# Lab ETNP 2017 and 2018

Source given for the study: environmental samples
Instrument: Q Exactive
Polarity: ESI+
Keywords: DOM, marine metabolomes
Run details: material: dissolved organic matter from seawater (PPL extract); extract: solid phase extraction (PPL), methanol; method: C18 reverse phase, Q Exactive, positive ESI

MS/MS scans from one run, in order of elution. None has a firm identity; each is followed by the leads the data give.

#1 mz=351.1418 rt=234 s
351.143[100] "C18H23O7+ precursor"|333.133[66] "C18H21O6+ loss of H2O"|287.128[64] "C17H19O4+ loss of CH2O2 + H2O"|305.138[54] "C17H21O5+ loss of CH2O2"|114.091[49]
333.170[47]|259.133[37] "C16H19O3+ loss of C2H4O4"|315.123[36] "C18H19O5+ loss of 2 H2O"|199.112[32] "C14H15O+"|273.112[32] "C16H17O4+ loss of C2H6O3"
Call: Likely formula C18H22O7 ([M+H]+, ion C18H23O7+). This scan alone may not settle the call.

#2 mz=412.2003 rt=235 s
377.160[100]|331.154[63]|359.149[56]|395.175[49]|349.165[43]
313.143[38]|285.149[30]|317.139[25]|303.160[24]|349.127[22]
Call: Precursor loses NH3 to 395.175.

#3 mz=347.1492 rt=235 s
347.149[100] "C19H23O6+ precursor"|114.091[99]|301.144[40] "C18H21O4+ loss of CH2O2"|329.139[37] "C19H21O5+ loss of H2O"|283.133[27] "C18H19O3+ loss of CH2O2 + H2O"
255.139[22]|241.123[20] "C16H17O2+"|329.176[20]|213.127[16] "C15H17O+"|171.117[15] "C13H15+"
Call: Likely formula C19H22O6 ([M+H]+, ion C19H23O6+).

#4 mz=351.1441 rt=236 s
351.143[100] "C18H23O7+ precursor"|333.133[65] "C18H21O6+ loss of H2O"|114.091[64]|287.128[53] "C17H19O4+ loss of CH2O2 + H2O"|305.138[51] "C17H21O5+ loss of CH2O2"
333.170[40]|315.123[38] "C18H19O5+ loss of 2 H2O"|259.133[35] "C16H19O3+ loss of C2H4O4"|287.164[33]|241.122[33] "C16H17O2+"
Call: Likely formula C18H22O7 ([M+H]+, ion C18H23O7+).

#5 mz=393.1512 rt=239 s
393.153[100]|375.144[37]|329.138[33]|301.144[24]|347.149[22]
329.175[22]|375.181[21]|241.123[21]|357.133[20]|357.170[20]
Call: Probably not a sample metabolite as such: calcium adduct ion, CaC15H31NO6S+.

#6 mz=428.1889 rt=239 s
393.152[100]|347.149[87] "C19H23O6+ loss of CH7NO3"|114.091[84]|365.159[78] "C19H25O7+ loss of CH5NO2"|375.141[71]
329.138[62] "C19H21O5+ loss of CH9NO4"|287.128[51] "C17H19O4+"|333.133[51] "C18H21O6+ loss of C2H9NO3"|411.165[46] "C20H27O9+ loss of NH3"|301.143[46] "C18H21O4+"
Call: Composition C20H30NO9+; not identified further.

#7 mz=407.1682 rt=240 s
407.169[100] "C21H27O8+ precursor"|389.159[55] "C21H25O7+ loss of H2O"|343.154[46] "C20H23O5+ loss of CH2O2 + H2O"|371.148[38] "C21H23O6+ loss of 2 H2O"|297.149[28] "C19H21O3+"
361.166[26] "C20H25O6+ loss of CH2O2"|325.143[23] "C20H21O4+ loss of CH6O4"|283.133[22] "C18H19O3+"|315.159[21] "C19H23O4+ loss of C2H4O4"|329.139[21] "C19H21O5+ loss of C2H6O3"
Call: Likely formula C21H26O8 ([M+H]+, ion C21H27O8+).

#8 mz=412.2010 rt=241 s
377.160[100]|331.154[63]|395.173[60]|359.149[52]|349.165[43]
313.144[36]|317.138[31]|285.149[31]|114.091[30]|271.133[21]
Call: Small ions: 114.091 C6H12NO+.

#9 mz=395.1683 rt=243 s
331.154[100] "C19H23O5+ loss of CH2O2 + H2O"|377.160[99] "C20H25O7+ loss of H2O"|395.171[98] "C20H27O8+ precursor"|313.144[73] "C19H21O4+ loss of CH6O4"|359.149[67] "C20H23O6+ loss of 2 H2O"
285.149[63] "C18H21O3+"|317.139[55] "C18H21O5+ loss of C2H6O3"|271.133[46] "C17H19O3+"|349.165[46] "C19H25O6+ loss of CH2O2"|243.138[40] "C16H19O2+"
Call: Likely formula C20H26O8 ([M+H]+, ion C20H27O8+).

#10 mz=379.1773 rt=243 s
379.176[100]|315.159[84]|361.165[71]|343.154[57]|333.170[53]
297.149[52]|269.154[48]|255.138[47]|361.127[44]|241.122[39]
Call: Probably not a sample metabolite as such: calcium adduct ion, CaC16H34NO4Cl+.

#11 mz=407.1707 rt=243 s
407.169[100] "C21H27O8+ precursor"|389.158[37] "C21H25O7+ loss of H2O"|343.154[33] "C20H23O5+ loss of CH2O2 + H2O"|371.147[24]|361.165[23] "C20H25O6+ loss of CH2O2"
297.148[22] "C19H21O3+"|315.159[21] "C19H23O4+ loss of C2H4O4"|283.133[20] "C18H19O3+"|325.143[19] "C20H21O4+ loss of CH6O4"|241.122[18] "C16H17O2+"
Call: Likely formula C21H26O8 ([M+H]+, ion C21H27O8+).

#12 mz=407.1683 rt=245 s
407.170[100] "C21H27O8+ precursor"|389.158[38]|343.154[37] "C20H23O5+ loss of CH2O2 + H2O"|325.143[25] "C20H21O4+ loss of CH6O4"|361.165[23] "C20H25O6+ loss of CH2O2"
283.133[22] "C18H19O3+"|297.148[22] "C19H21O3+"|301.143[21] "C18H21O4+"|371.146[21]|255.138[19] "C17H19O2+"
Call: Likely formula C21H26O8 ([M+H]+, ion C21H27O8+).

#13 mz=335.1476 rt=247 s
114.091[100]|335.148[63] "C18H23O6+ precursor"|317.139[33] "C18H21O5+ loss of H2O"|289.143[27] "C17H21O4+ loss of CH2O2"|271.133[26] "C17H19O3+ loss of CH2O2 + H2O"
91.054[24] "C7H7+"|243.138[21] "C16H19O2+ loss of C2H4O4"|229.122[19] "C15H17O2+"|317.175[17]|228.159[17]
Call: Best ion formula, uncertain: C18H23O6+.

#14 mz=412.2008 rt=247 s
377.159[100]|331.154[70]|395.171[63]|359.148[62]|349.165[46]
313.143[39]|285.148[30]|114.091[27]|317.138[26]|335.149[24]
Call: Small ions: 114.091 C6H12NO+.

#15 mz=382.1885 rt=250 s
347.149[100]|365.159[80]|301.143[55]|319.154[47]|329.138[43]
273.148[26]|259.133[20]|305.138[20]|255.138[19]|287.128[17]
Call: Not annotated.

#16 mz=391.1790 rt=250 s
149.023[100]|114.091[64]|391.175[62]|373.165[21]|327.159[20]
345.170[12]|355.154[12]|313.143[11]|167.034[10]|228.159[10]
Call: Small ions: 114.091 C6H12NO+.

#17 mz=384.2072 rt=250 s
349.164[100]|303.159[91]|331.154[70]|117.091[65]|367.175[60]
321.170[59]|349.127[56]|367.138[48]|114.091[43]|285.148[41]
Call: Small ions: 117.091 C6H13O2+, 114.091 C6H12NO+.

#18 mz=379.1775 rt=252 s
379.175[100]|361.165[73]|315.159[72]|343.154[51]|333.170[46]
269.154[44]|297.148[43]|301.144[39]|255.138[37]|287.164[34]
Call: Probably not a sample metabolite as such: calcium adduct ion, CaC16H34NO4Cl+.

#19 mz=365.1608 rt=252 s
365.159[100] "C19H25O7+ precursor"|347.148[58] "C19H23O6+ loss of H2O"|301.144[55] "C18H21O4+ loss of CH2O2 + H2O"|319.154[45] "C18H23O5+ loss of CH2O2"|329.138[43] "C19H21O5+ loss of 2 H2O"
255.137[34] "C17H19O2+"|283.133[31] "C18H19O3+ loss of CH6O4"|241.123[31] "C16H17O2+"|259.133[31] "C16H19O3+"|347.186[31]
Call: Likely formula C19H24O7 ([M+H]+, ion C19H25O7+).

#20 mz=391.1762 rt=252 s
149.023[100] "C8H5O3+"|391.175[57] "C21H27O7+ precursor"|373.165[23] "C21H25O6+ loss of H2O"|327.159[19] "C20H23O4+ loss of CH2O2 + H2O"|345.170[14] "C20H25O5+ loss of CH2O2"
355.154[12] "C21H23O5+ loss of 2 H2O"|285.149[12] "C18H21O3+"|167.034[11] "C8H7O4+"|309.148[10] "C20H21O3+ loss of CH6O4"|299.164[10] "C19H23O3+ loss of C2H4O4"
Call: Likely formula C21H26O7 ([M+H]+, ion C21H27O7+).
Candidates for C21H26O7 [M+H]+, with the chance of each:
  Salvinorin B, COC(=O)C1CC(O)C(=O)C2C1(C)CCC1C(=O)OC(c3ccoc3)CC12C (24%)
  C=C1CC23CC1(O)CCC2C12C=COC(O1)C(C)(C(=O)OC)C2C3C(=O)OC (10%)
  CCOC(=O)C1CC(O)CC2C1C1CC3(OC(c4ccoc4)CC23C)C(=O)O1 (6%)
  not listed (60%)

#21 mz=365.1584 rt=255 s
365.159[100] "C19H25O7+ precursor"|347.149[57] "C19H23O6+ loss of H2O"|301.144[53] "C18H21O4+ loss of CH2O2 + H2O"|319.154[45] "C18H23O5+ loss of CH2O2"|273.149[32] "C17H21O3+ loss of C2H4O4"
241.123[31] "C16H17O2+"|259.133[30] "C16H19O3+"|347.186[28]|287.128[28] "C17H19O4+ loss of C2H6O3"|329.138[28] "C19H21O5+ loss of 2 H2O"
Call: Likely formula C19H24O7 ([M+H]+, ion C19H25O7+).

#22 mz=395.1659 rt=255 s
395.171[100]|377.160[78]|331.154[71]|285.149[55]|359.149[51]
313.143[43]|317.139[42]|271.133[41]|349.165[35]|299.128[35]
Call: Unassigned.

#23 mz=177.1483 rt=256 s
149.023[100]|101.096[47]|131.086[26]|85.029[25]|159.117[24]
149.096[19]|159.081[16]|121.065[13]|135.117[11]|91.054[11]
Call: Likely formula C9H20O3 ([M+H]+, ion C9H21O3+). Some main peaks are unassigned, so the spectrum may be mixed.

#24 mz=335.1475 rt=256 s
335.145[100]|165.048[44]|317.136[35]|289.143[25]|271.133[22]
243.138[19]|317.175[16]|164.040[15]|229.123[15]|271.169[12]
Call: Precursor loses H2O to 317.136.

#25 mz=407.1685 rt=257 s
407.168[100] "C21H27O8+ precursor"|389.156[32]|343.154[28] "C20H23O5+ loss of CH2O2 + H2O"|361.164[22] "C20H25O6+ loss of CH2O2"|371.147[21]
283.133[20] "C18H19O3+"|297.149[19] "C19H21O3+"|315.159[17] "C19H23O4+ loss of C2H4O4"|301.143[17] "C18H21O4+"|255.139[16] "C17H19O2+"
Call: Likely formula C21H26O8 ([M+H]+, ion C21H27O8+).

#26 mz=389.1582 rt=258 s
389.158[100] "C21H25O7+ precursor"|371.146[14]|371.188[12]|325.143[10] "C20H21O4+ loss of CH2O2 + H2O"|325.174[10]
343.155[10] "C20H23O5+ loss of CH2O2"|297.149[8] "C19H21O3+ loss of C2H4O4"|255.137[6] "C17H19O2+"|353.175[6]|283.133[6] "C18H19O3+"
Call: Best ion formula, uncertain: C21H25O7+. This ion alone may not settle the call.

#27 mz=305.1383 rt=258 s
305.137[100] "C17H21O5+ precursor"|273.106[58]|171.119[28]|259.133[27] "C16H19O3+ loss of CH2O2"|287.165[22]
287.128[21] "C17H19O4+ loss of H2O"|199.112[20] "C14H15O+"|157.101[16] "C12H13+"|215.146[16]|241.123[15] "C16H17O2+ loss of CH2O2 + H2O"
Call: Composition C17H21O5+; not identified further.

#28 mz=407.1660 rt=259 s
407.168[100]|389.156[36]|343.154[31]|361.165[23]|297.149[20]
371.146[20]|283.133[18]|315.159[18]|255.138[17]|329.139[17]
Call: Precursor loses H2O to 389.156.

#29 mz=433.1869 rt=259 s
433.186[100] "C23H29O8+ precursor"|415.176[24] "C23H27O7+ loss of H2O"|369.170[20] "C22H25O5+ loss of CH2O2 + H2O"|295.133[12] "C19H19O3+"|309.149[11] "C20H21O3+"
109.065[11] "C7H9O+"|387.180[10] "C22H27O6+ loss of CH2O2"|327.159[10] "C20H23O4+"|281.154[10] "C19H21O2+"|295.170[10] "C20H23O2+"
Call: Likely formula C23H28O8 ([M+H]+, ion C23H29O8+). This scan alone may not settle the call.
Candidates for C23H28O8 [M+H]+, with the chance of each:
  CC1(C)OC(=O)C=CC2(C)C1CC(=O)C1(C)C2CCC2(C)C(C(=O)O)OC(=O)C3OC321 (10%)
  COC(=O)C1=CCC23CCC(C(C)(C=CC=C(C)C(=O)O)OC2=O)C3(C(=O)OC)CC1 (3%)
  not listed (87%)

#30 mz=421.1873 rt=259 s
421.185[100] "C22H29O8+ precursor"|403.175[39] "C22H27O7+ loss of H2O"|385.164[32] "C22H25O6+ loss of 2 H2O"|357.170[29] "C21H25O5+ loss of CH2O2 + H2O"|375.180[22] "C21H27O6+ loss of CH2O2"
297.149[21] "C19H21O3+"|339.159[20] "C21H23O4+ loss of CH6O4"|255.138[19] "C17H19O2+"|329.174[18] "C20H25O4+ loss of C2H4O4"|311.164[16] "C20H23O3+"
Call: Likely formula C22H28O8 ([M+H]+, ion C22H29O8+). This scan alone may not settle the call.

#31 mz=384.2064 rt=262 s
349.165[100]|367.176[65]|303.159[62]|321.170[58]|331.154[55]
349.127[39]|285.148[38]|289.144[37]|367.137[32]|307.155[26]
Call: No annotation.

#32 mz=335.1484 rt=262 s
335.148[100] "C18H23O6+ precursor"|317.175[39]|317.138[39] "C18H21O5+ loss of H2O"|271.133[36] "C17H19O3+ loss of CH2O2 + H2O"|289.144[34] "C17H21O4+ loss of CH2O2"
243.138[28] "C16H19O2+ loss of C2H4O4"|229.123[23] "C15H17O2+"|271.169[22]|299.165[21]|299.129[18] "C18H19O4+ loss of 2 H2O"
Call: Likely formula C18H22O6 ([M+H]+, ion C18H23O6+).

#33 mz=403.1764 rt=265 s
403.174[100] "C22H27O7+ precursor"|385.163[20] "C22H25O6+ loss of H2O"|339.160[13] "C21H23O4+ loss of CH2O2 + H2O"|357.169[11] "C21H25O5+ loss of CH2O2"|367.150[10]
297.149[9] "C19H21O3+"|385.204[9]|114.091[9]|209.132[8] "C16H17+"|311.164[8] "C20H23O3+ loss of C2H4O4"
Call: Best ion formula, uncertain: C22H27O7+. This scan alone may not settle the call.

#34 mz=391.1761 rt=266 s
149.023[100] "C8H5O3+"|391.174[58] "C21H27O7+ precursor"|373.165[21] "C21H25O6+ loss of H2O"|327.159[15] "C20H23O4+ loss of CH2O2 + H2O"|345.170[13] "C20H25O5+ loss of CH2O2"
285.148[13] "C18H21O3+"|355.152[9]|281.154[9] "C19H21O2+"|167.034[8] "C8H7O4+"|299.164[8] "C19H23O3+ loss of C2H4O4"
Call: Likely formula C21H26O7 ([M+H]+, ion C21H27O7+).
Candidates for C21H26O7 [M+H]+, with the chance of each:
  Salvinorin B, COC(=O)C1CC(O)C(=O)C2C1(C)CCC1C(=O)OC(c3ccoc3)CC12C (24%)
  C=C1CC23CC1(O)CCC2C12C=COC(O1)C(C)(C(=O)OC)C2C3C(=O)OC (10%)
  CCOC(=O)C1CC(O)CC2C1C1CC3(OC(c4ccoc4)CC23C)C(=O)O1 (6%)
  not listed (60%)
